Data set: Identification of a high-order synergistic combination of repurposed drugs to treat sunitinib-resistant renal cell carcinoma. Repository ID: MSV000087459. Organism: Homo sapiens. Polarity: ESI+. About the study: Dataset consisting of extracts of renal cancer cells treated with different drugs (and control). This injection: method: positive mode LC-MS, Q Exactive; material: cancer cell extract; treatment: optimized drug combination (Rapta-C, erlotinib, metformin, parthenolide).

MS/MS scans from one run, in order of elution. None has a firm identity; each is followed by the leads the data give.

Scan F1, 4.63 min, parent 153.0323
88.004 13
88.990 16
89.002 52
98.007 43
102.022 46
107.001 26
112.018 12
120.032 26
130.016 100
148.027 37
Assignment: Probably not a sample metabolite as such: magnesium adduct ion, MgC5H9N2S+.

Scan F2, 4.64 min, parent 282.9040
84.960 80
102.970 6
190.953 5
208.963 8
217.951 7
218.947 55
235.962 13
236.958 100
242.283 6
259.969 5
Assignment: Reads as inorganic or metal-containing ion.

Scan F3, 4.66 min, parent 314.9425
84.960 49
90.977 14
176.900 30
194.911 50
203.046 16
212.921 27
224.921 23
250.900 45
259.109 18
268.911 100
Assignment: Reads as inorganic or metal-containing ion.

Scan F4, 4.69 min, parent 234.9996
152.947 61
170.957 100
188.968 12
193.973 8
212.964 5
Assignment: Reads as inorganic or metal-containing ion.

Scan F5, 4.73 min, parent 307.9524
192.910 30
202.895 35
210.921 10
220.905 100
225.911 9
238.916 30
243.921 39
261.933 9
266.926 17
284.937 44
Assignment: Reads as inorganic or metal-containing ion.

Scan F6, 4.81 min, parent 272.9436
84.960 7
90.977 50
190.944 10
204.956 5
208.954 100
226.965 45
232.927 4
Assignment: Reads as inorganic or metal-containing ion.

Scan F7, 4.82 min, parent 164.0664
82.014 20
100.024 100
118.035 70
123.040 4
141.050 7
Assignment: Probably not a sample metabolite as such: magnesium adduct ion, MgC6H10N3O+.

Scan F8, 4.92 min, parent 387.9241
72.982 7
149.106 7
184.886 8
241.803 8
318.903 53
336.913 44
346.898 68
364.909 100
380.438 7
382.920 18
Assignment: Reads as inorganic or metal-containing ion.
